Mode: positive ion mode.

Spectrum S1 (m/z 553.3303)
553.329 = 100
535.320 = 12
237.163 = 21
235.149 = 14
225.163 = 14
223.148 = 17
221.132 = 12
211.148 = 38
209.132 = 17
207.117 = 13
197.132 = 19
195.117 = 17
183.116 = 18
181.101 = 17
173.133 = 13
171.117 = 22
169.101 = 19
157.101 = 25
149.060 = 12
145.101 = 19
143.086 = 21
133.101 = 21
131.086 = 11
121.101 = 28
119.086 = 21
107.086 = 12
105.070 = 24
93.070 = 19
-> Neutral losses: H2O to 535.320. Tentative formulas, best first: C37H45O4+ (100% of fragment height). If right, neutral C37H44O4, [M+H]+. Assuming C37H45O4+: assigned ions: 535.320 C37H43O3+, 237.163 C18H21+, 235.149 C18H19+, 225.163 C17H21+, 223.148 C17H19+, 221.132 C17H17+, 211.148 C16H19+, 209.132 C16H17+, 207.117 C16H15+, 197.132 C15H17+, 195.117 C15H15+, 183.116 C14H15+, 181.101 C14H13+, 173.133 C13H17+, 171.117 C13H15+, 169.101 C13H13+, 157.101 C12H13+, 149.060 C9H9O2+, 145.101 C11H13+, 143.086 C11H11+, 133.101 C10H13+, 131.086 C10H11+, 121.101 C9H13+, 119.086 C9H11+, 107.086 C8H11+, 105.070 C8H9+, 93.070 C7H9+. tR 15.3 min.

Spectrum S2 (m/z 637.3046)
637.305 = 100 precursor
581.243 = 27 C29H43O8P2+
525.180 = 21 C25H35O8P2+
469.119 = 9 C21H27O8P2+
393.086 = 61 C15H23O8P2+
337.024 = 86
295.109 = 5 C15H20O4P+
260.992 = 4 C5H11O8P2+
239.047 = 14 C11H12O4P+
189.165 = 4 C14H21+
163.016 = 5 C5H8O4P+
147.117 = 25 C11H15+
83.049 = 7 C5H7O+
-> Tentatively CC(C)(C)c1ccc(OP2(=O)OCC3(CO2)COP(=O)(Oc2ccc(C(C)(C)C)cc2C(C)(C)C)OC3)c(C(C)(C)C)c1 (C33H50O8P2, [M+H]+). Confidence 0.64. tR 16.3 min.
Ranked candidates for C33H50O8P2 [M+H]+: CC(C)(C)c1ccc(OP2(=O)OCC3(CO2)COP(=O)(Oc2ccc(C(C)(C)C)cc2C(C)(C)C)OC3)c(C(C)(C)C)c1, p=0.64; not listed, p=0.36

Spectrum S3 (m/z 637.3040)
637.303 = 100 precursor
581.242 = 30 C29H43O8P2+
525.180 = 22 C25H35O8P2+
469.117 = 10 C21H27O8P2+
393.086 = 66 C15H23O8P2+
337.023 = 89 C11H15O8P2+
239.046 = 14 C11H12O4P+
189.164 = 4 C14H21+
163.015 = 4 C5H8O4P+
147.117 = 31 C11H15+
83.049 = 7 C5H7O+
-> Tentatively CC(C)(C)c1ccc(OP2(=O)OCC3(CO2)COP(=O)(Oc2ccc(C(C)(C)C)cc2C(C)(C)C)OC3)c(C(C)(C)C)c1 (C33H50O8P2, [M+H]+). Confidence 0.63. tR 16.4 min.
Ranked candidates for C33H50O8P2 [M+H]+: CC(C)(C)c1ccc(OP2(=O)OCC3(CO2)COP(=O)(Oc2ccc(C(C)(C)C)cc2C(C)(C)C)OC3)c(C(C)(C)C)c1, p=0.63; not listed, p=0.37

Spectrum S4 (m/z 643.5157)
643.516 = 24 precursor
520.508 = 40 C34H66NO2+
518.492 = 100 C34H64NO2+
500.483 = 28 C34H62NO+
280.264 = 39 C18H34NO+
262.252 = 76 C18H32N+
133.101 = 6 C10H13+
109.101 = 9 C8H13+
97.101 = 13 C7H13+
95.086 = 17 C7H11+
93.070 = 7 C7H9+
81.070 = 18 C6H9+
67.054 = 4 C5H7+
-> Ion C36H72N2O5P+, likely [M+H]+ of C36H71N2O5P; structure open. Confidence 0.71. tR 16.6 min.
Ranked candidates for C36H71N2O5P [M+H]+: CCCCCCCCCC=CCCC=CC(O)C(COP(=O)(O)CCN)NC(=O)CCCCCCCCCCCCCCC, p=0.57; not listed, p=0.43

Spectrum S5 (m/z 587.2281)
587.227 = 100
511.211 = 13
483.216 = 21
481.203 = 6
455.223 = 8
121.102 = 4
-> Small ions: 121.102 C9H13+. Tentative formulas, best first: C34H35O9+ (100% of fragment height). tR 16.8 min.

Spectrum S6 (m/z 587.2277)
587.228 = 100 precursor
529.223 = 5 C23H38NaO12+
527.208 = 7 C23H36NaO12+
511.213 = 15 C23H36NaO11+
483.217 = 15
455.222 = 6
-> Ion formula probably C25H40NaO14+. A better scan would help confirm this. Confidence 0.73. tR 16.8 min.

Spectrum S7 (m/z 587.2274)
587.228 = 100 precursor
567.417 = 3
543.240 = 6 C24H40NaO12+
527.208 = 7 C23H36NaO12+
511.213 = 16 C23H36NaO11+
500.220 = 4 C22H37NaO11+•
483.218 = 14 C22H36NaO10+
455.222 = 6
121.102 = 3 C9H13+
107.086 = 2 C8H11+
-> Ion formula probably C25H40NaO14+. A better scan would help confirm this. Confidence 0.64. tR 16.8 min.

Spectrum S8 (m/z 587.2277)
587.228 = 100 precursor
567.418 = 4
543.239 = 6 C24H40NaO12+
527.208 = 8 C23H36NaO12+
511.212 = 14 C23H36NaO11+
500.221 = 4 C22H37NaO11+•
483.218 = 16 C22H36NaO10+
455.222 = 6
135.117 = 2 C10H15+
121.101 = 4 C9H13+
-> Ion formula probably C25H40NaO14+. A better scan would help confirm this. Confidence 0.65. tR 16.8 min.

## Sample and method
Species: Orbicella faveolata
Acquired on: impact II
Preparation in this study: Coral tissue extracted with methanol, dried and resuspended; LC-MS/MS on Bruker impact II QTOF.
Setting: ECA
Time: Summer
Material: coral tissue extract
Dataset: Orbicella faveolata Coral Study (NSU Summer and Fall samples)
